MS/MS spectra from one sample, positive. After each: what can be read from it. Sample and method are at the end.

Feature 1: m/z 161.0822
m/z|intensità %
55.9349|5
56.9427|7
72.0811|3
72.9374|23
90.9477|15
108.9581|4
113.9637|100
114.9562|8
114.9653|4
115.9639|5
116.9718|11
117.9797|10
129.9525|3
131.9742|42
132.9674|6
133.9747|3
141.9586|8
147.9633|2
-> Likely inorganic or metal-containing ion. RT 0.0 min.

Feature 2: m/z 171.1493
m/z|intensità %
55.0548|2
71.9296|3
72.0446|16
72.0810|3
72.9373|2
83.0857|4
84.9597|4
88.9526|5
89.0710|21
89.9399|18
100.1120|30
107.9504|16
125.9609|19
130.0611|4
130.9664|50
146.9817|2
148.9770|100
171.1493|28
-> Best ion formula, uncertain: C9H19N2O+. Some main peaks are unassigned, so the spectrum may be mixed. RT 0.1 min.

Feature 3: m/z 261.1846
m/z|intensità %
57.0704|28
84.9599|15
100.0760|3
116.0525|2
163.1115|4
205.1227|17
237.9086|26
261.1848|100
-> Best ion formula, uncertain: C17H25O2+. This scan alone may not settle the call. RT 0.1 min.
Peaks: 57.0704 C4H9+ | 163.1115 C11H15O+ | 205.1227 C13H17O2+ | 261.1848 precursor

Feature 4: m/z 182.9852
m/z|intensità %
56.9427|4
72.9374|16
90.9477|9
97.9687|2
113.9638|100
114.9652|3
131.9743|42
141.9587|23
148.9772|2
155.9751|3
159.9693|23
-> Likely inorganic or metal-containing ion. RT 0.1 min.

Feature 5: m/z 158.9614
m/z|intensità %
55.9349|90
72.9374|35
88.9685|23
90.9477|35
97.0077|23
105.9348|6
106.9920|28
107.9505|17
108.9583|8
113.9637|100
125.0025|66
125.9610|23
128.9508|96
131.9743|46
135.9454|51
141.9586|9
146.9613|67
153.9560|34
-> Likely inorganic or metal-containing ion. RT 0.1 min.

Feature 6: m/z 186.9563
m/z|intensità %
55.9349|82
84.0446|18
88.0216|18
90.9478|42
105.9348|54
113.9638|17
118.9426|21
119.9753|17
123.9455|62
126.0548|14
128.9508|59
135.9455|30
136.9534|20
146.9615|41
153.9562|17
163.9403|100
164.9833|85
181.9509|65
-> Likely inorganic or metal-containing ion. RT 0.1 min.

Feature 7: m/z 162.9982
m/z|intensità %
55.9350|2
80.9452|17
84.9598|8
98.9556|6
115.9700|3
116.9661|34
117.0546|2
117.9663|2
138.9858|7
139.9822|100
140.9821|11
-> Likely inorganic or metal-containing ion. RT 0.1 min.

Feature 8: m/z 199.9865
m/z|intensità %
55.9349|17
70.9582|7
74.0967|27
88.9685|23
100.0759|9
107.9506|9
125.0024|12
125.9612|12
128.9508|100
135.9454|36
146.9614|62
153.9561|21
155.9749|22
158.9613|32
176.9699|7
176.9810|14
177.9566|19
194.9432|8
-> Likely inorganic or metal-containing ion. RT 0.1 min.

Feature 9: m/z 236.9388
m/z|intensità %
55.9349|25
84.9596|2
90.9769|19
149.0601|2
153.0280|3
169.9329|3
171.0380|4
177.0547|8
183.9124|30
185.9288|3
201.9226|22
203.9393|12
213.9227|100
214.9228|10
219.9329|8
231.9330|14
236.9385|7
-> Likely inorganic or metal-containing ion. RT 0.1 min.

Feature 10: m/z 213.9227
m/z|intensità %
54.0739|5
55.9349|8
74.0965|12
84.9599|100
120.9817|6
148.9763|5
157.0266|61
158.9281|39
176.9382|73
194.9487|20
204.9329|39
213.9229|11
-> Likely inorganic or metal-containing ion. RT 0.1 min.

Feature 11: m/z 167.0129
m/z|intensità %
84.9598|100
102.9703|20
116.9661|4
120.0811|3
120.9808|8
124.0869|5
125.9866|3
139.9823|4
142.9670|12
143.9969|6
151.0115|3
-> Likely calcium adduct ion: CaC5H7N2O2+. RT 0.1 min.

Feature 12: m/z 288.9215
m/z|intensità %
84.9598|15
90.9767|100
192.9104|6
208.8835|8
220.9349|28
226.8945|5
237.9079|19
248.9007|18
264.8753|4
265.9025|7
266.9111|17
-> Likely inorganic or metal-containing ion. RT 0.1 min.

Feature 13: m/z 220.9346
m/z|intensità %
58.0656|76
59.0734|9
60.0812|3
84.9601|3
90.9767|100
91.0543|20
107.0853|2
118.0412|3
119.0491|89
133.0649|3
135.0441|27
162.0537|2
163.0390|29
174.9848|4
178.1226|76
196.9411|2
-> Not annotated. RT 0.2 min.

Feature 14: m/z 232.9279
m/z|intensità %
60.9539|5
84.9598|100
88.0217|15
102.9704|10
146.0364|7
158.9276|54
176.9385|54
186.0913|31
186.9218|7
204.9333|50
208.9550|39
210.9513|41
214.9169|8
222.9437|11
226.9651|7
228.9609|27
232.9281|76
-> Likely inorganic or metal-containing ion. RT 0.2 min.

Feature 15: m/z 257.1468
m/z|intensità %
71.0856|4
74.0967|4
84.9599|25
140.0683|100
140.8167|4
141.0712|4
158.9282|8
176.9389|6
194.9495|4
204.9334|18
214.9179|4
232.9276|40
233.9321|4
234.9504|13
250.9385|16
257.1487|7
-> Ion formula C10H22N2NaO4+; adduct and structure open. Some main peaks are unassigned, so the spectrum may be mixed. RT 0.2 min.

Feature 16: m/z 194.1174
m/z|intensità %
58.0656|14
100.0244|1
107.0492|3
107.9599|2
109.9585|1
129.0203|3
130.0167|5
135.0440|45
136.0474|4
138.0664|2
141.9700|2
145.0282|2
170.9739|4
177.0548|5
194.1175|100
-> Likely formula C11H15NO2 ([M+H]+, ion C11H16NO2+). This scan alone may not settle the call. RT 0.2 min.
Peaks: 58.0656 C3H8N+ | 107.0492 C7H7O+ | 135.0440 C8H7O2+ | 194.1175 precursor
Ranked candidates for C11H15NO2 [M+H]+: Butyl 4-aminobenzoate, CCCCOC(=O)c1ccc(N)cc1, p=24% | CNC(C)Cc1cccc(C(=O)O)c1 (in silico), p=3% | other, p=73%

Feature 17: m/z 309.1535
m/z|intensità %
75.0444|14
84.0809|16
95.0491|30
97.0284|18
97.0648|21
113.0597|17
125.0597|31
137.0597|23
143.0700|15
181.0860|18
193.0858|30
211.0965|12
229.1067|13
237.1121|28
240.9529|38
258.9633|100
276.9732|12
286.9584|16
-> By mass alone: 113.0597 C6H9O2+, 97.0648 C6H9O+, 95.0491 C6H7O+, 84.0809 C5H10N+, 75.0444 C3H7O2+. RT 0.2 min.

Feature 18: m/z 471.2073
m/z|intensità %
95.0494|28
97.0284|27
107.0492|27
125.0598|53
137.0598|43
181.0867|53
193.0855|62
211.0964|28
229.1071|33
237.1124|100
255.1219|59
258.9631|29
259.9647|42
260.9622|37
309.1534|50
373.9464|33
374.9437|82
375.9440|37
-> Precursor loses C6H10O5 to 309.1534. By mass alone: 125.0598 C7H9O2+, 107.0492 C7H7O+, 97.0284 C5H5O2+, 95.0494 C6H7O+. RT 0.2 min.

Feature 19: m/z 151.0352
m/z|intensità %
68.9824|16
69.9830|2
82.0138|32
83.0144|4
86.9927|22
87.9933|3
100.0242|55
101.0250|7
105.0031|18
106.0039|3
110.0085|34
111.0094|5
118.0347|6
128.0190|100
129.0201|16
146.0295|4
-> Likely magnesium adduct ion: MgC5H7N2O2+. RT 0.2 min.

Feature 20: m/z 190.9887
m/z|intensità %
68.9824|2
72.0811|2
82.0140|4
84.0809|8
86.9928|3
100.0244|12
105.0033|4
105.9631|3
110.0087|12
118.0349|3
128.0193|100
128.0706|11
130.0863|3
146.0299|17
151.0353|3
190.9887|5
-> Likely inorganic or metal-containing ion. This scan alone may not settle the call. RT 0.2 min.

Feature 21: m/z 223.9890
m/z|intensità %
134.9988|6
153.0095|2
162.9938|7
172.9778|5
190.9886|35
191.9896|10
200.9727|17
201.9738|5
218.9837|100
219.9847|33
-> Likely metal adduct ion. RT 0.2 min.

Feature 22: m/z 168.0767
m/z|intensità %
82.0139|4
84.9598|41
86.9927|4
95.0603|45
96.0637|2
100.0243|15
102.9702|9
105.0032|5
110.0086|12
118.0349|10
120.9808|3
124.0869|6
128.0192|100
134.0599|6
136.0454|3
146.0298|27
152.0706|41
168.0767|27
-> Ion formula C7H10N3O2+; adduct and structure open. Some main peaks are unassigned, so the spectrum may be mixed. RT 0.2 min.

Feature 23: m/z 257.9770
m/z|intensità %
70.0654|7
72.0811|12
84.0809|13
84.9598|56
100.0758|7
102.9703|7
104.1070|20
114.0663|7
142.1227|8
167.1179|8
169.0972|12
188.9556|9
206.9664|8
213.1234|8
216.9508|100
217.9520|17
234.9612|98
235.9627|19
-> No annotation. RT 0.2 min.

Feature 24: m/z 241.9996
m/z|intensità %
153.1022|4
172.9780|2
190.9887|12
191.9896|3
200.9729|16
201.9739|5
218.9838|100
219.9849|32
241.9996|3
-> Likely inorganic or metal-containing ion. RT 0.3 min.

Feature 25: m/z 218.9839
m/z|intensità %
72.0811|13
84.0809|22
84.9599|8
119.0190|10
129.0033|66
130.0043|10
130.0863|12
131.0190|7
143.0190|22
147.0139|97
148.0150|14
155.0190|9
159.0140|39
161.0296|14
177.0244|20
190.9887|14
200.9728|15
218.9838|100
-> Best ion formula, uncertain: C7H4N2NaO3S+. This spectrum alone may not be enough to confirm it. Some main peaks are unassigned, so the spectrum may be mixed. RT 0.3 min.

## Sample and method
Organism: Mus musculus
Acquired on: Q Exactive
Study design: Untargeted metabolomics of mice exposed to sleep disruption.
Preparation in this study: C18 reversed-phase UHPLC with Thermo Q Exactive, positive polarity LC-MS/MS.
Treatment: sleep disruption (group not specified)
Strain: C57BL/6N
Method: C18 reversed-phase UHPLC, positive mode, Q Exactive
Project: ONR MouseStudy
Tags: Sleep disruption
Accession: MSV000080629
